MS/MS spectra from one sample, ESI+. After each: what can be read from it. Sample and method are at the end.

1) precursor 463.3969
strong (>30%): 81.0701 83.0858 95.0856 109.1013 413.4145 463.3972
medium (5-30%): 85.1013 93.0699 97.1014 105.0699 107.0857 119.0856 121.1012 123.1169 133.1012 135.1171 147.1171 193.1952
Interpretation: Formula candidates: C30H55OS+, score 0.68. Fragments with one fitting formula: 121.1012 C9H13+, 119.0856 C9H11+, 109.1013 C8H13+, 107.0857 C8H11+, 97.1014 C7H13+, 95.0856 C7H11+, 83.0858 C6H11+, 81.0701 C6H9+. Elutes at 11.2 min.

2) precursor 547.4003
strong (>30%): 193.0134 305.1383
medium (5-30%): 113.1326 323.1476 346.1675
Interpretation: C33H55O6+; most likely C33H54O6 as [M+H]+. No structure assigned. Class: Benzene and substituted derivatives. Elutes at 11.2 min.
Possible structures for C33H54O6 [M+H]+ (probability): 0.30 Tris(2-ethylhexyl)trimellitate, CCCCC(CC)COC(=O)c1ccc(C(=O)OCC(CC)CCCC)c(C(=O)OCC(CC)CCCC)c1; 0.15 trioctyl benzene-1,2,4-tricarboxylate, CCCCCCCCOC(=O)c1ccc(C(=O)OCCCCCCCC)c(C(=O)OCCCCCCCC)c1; 0.14 tris(6-methylheptyl) benzene-1,2,4-tricarboxylate, CC(C)CCCCCOC(=O)c1ccc(C(=O)OCCCCCC(C)C)c(C(=O)OCCCCCC(C)C)c1; 0.41 other

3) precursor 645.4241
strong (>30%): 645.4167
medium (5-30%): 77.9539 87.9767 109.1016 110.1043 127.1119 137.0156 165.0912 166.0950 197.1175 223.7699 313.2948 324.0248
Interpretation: Fragments with one fitting formula: 127.1119 C8H15O+, 109.1016 C8H13+. Elutes at 11.2 min.

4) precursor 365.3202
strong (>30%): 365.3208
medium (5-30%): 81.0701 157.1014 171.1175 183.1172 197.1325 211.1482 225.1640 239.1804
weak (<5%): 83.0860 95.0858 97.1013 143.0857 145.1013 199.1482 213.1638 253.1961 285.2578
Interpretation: C27H41+; most likely C27H44O2 as [M+H-2H2O]+. No structure assigned. Class: Steroids and steroid derivatives. Elutes at 11.3 min.

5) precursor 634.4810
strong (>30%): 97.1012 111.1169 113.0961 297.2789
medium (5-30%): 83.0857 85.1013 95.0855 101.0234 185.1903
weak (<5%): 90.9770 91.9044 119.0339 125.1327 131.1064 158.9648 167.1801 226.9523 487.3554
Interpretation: Tentative composition C34H69NO7P+. Elutes at 11.3 min.

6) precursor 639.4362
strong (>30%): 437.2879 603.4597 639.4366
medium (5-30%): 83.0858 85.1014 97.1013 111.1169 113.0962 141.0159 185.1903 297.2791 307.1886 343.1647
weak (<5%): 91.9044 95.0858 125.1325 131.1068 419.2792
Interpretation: Tentative composition C34H65NaO7P+. Another ion of the same compound would help confirm this. Elutes at 11.3 min.

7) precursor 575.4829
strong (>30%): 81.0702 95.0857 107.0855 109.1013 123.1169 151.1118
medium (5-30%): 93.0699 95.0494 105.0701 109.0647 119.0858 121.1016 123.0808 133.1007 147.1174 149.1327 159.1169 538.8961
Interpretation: Formula candidates: C40H63O2+, score 0.86; C38H64NaO2+, score 0.08. Fragments with one fitting formula: 151.1118 C10H15O+, 149.1327 C11H17+, 123.1169 C9H15+, 121.1016 C9H13+, 109.1013 C8H13+, 107.0855 C8H11+, 95.0857 C7H11+, 81.0702 C6H9+. Elutes at 11.3 min.

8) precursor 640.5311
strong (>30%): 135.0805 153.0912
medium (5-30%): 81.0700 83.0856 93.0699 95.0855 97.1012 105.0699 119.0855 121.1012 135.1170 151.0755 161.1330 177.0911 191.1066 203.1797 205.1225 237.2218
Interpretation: Formula candidates: C41H70NO4+, score 0.85. Top candidate: [M+NH4]+ of C41H66O4. Fragments with one fitting formula: 161.1330 C12H17+, 135.1170 C10H15+, 121.1012 C9H13+, 105.0699 C8H9+, 95.0855 C7H11+, 93.0699 C7H9+, 83.0856 C6H11+, 81.0700 C6H9+. Elutes at 11.4 min.

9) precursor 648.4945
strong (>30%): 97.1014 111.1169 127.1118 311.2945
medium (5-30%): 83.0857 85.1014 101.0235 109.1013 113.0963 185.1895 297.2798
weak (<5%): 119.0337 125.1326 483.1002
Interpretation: Formula candidates: C37H66N3O6+, score 0.45; C35H71NO7P+, score 0.18. Fragments with one fitting formula: 127.1118 C8H15O+, 113.0963 C7H13O+, 111.1169 C8H15+, 109.1013 C8H13+, 101.0235 C4H5O3+, 97.1014 C7H13+, 85.1014 C6H13+, 83.0857 C6H11+. Elutes at 11.6 min.

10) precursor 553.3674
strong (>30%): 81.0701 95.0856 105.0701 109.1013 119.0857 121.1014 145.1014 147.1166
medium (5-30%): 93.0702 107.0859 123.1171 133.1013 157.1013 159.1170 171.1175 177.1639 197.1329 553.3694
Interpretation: Formula candidates: C38H49O3+, score 0.68. Fragments with one fitting formula: 147.1166 C11H15+, 145.1014 C11H13+, 121.1014 C9H13+, 119.0857 C9H11+, 109.1013 C8H13+, 105.0701 C8H9+, 95.0856 C7H11+, 81.0701 C6H9+. Elutes at 11.6 min.

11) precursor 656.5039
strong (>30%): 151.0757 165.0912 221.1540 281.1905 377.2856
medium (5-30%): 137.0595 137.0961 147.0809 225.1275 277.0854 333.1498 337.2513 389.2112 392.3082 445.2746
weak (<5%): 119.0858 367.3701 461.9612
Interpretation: Formula candidates: C44H66NO3+, score 0.50. Elutes at 11.6 min.

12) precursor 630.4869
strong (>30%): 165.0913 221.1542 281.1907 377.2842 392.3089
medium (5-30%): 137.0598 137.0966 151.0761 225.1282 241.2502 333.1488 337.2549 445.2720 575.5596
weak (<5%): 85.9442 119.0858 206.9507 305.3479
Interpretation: Formula candidates: C42H64NO3+, score 0.10. Fragments with one fitting formula: 151.0761 C9H11O2+, 137.0966 C9H13O+. Elutes at 11.7 min.

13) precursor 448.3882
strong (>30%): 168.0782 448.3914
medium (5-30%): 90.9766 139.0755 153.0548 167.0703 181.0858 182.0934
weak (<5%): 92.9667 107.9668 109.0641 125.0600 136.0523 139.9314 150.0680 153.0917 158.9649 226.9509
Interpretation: Tentative composition C29H51O3+. The selected precursor is its M+1 isotope peak. Elutes at 11.7 min.

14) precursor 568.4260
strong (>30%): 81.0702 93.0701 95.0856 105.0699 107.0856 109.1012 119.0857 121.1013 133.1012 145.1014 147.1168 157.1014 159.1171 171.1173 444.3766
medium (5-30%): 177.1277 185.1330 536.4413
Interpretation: Formula candidates: C38H54N3O+, score 0.23. Fragments with one fitting formula: 147.1168 C11H15+, 145.1014 C11H13+, 121.1013 C9H13+, 119.0857 C9H11+, 109.1012 C8H13+, 107.0856 C8H11+, 105.0699 C8H9+, 95.0856 C7H11+. Elutes at 11.7 min.

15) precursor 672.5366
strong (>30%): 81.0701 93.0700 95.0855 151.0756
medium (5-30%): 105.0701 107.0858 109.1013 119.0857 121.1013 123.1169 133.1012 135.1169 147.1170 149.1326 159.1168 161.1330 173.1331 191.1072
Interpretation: Formula candidates: C45H70NO3+, score 0.61; C38H75NO6P+, score 0.09. Fragments with one fitting formula: 161.1330 C12H17+, 149.1326 C11H17+, 121.1013 C9H13+, 107.0858 C8H11+, 105.0701 C8H9+, 95.0855 C7H11+, 93.0700 C7H9+, 81.0701 C6H9+. Elutes at 12.0 min.

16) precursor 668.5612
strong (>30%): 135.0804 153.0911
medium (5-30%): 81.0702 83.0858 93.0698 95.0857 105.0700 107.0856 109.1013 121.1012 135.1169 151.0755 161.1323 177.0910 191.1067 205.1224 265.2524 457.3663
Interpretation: Formula candidates: C43H74NO4+, score 0.83. Top candidate: [M+NH4]+ of C43H70O4. Fragments with one fitting formula: 161.1323 C12H17+, 135.1169 C10H15+, 121.1012 C9H13+, 109.1013 C8H13+, 105.0700 C8H9+, 95.0857 C7H11+, 93.0698 C7H9+, 81.0702 C6H9+. Elutes at 12.2 min.

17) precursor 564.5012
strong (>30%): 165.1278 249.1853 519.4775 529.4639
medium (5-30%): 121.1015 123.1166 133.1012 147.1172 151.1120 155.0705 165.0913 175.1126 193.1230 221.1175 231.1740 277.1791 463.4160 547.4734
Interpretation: C35H66NO4+; most likely C35H62O4 as [M+NH4]+. No structure assigned. This scan alone may not settle the call. Elutes at 12.4 min.

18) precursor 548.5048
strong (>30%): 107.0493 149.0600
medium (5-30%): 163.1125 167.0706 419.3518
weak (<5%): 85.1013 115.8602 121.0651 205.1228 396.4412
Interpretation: Likely Irganox 1076, CCCCCCCCCCCCCCCCCCOC(=O)CCc1cc(C(C)(C)C)c(O)c(C(C)(C)C)c1 or a close isomer (C35H62O3, [M+NH4]+). Class: Fatty Acyls. Elutes at 12.5 min.
Possible structures for C35H62O3 [M+NH4]+ (probability): 0.82 Irganox 1076, CCCCCCCCCCCCCCCCCCOC(=O)CCc1cc(C(C)(C)C)c(O)c(C(C)(C)C)c1; 0.18 other

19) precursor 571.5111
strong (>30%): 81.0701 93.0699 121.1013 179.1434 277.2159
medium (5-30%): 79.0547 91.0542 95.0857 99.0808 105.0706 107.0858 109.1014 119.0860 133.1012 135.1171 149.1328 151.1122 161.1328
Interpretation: Formula candidates: C38H67O3+, score 0.54. Top candidate: [M+H]+ of C38H66O3. Fragments with one fitting formula: 135.1171 C10H15+, 121.1013 C9H13+, 107.0858 C8H11+, 99.0808 C6H11O+, 95.0857 C7H11+, 93.0699 C7H9+, 81.0701 C6H9+, 79.0547 C6H7+. Elutes at 12.6 min.

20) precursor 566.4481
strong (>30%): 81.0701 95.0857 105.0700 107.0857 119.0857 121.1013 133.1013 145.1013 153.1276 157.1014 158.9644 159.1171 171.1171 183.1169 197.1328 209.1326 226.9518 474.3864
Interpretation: Fragments with one fitting formula: 157.1014 C12H13+, 153.1276 C10H17O+, 145.1013 C11H13+, 133.1013 C10H13+, 121.1013 C9H13+, 119.0857 C9H11+, 105.0700 C8H9+, 95.0857 C7H11+. Elutes at 12.6 min.

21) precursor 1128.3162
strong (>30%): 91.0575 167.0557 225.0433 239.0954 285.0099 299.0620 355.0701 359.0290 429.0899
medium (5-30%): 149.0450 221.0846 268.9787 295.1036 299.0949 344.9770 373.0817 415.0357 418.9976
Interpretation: Reads as siloxane background ion. Elutes at 12.6 min.

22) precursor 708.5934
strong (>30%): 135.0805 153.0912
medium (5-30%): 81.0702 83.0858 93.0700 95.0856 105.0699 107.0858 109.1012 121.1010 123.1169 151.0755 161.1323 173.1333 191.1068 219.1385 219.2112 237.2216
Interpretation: Formula candidates: C46H78NO4+, score 0.82. Top candidate: [M+NH4]+ of C46H74O4. Fragments with one fitting formula: 161.1323 C12H17+, 135.0805 C9H11O+, 121.1010 C9H13+, 109.1012 C8H13+, 107.0858 C8H11+, 95.0856 C7H11+, 93.0700 C7H9+, 81.0702 C6H9+. Elutes at 12.7 min.

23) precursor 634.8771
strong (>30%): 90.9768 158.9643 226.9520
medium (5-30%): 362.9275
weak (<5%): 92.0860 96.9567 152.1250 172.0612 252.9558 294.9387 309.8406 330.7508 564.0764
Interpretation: Reads as inorganic or metal-containing ion. Elutes at 13.0 min.

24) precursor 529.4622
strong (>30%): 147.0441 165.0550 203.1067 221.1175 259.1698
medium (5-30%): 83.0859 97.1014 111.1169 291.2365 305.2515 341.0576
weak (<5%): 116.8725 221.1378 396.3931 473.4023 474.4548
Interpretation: Tentatively CCCCCCCCCCCCCCCCCCOC(=O)C=Cc1cc(C(C)(C)C)c(O)c(C(C)(C)C)c1 or a related isomer (C35H60O3, [M+H]+). Elutes at 13.0 min.
Possible structures for C35H60O3 [M+H]+ (probability): 0.68 CCCCCCCCCCCCCCCCCCOC(=O)C=Cc1cc(C(C)(C)C)c(O)c(C(C)(C)C)c1; 0.32 other

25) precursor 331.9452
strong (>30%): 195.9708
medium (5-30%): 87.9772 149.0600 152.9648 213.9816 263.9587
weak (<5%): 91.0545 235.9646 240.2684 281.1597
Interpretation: Reads as inorganic or metal-containing ion. Elutes at 13.3 min.

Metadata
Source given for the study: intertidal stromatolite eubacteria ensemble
MS platform: Q Exactive
Preparation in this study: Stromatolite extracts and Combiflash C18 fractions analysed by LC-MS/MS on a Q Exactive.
Run details: setting: intertidal pool
Data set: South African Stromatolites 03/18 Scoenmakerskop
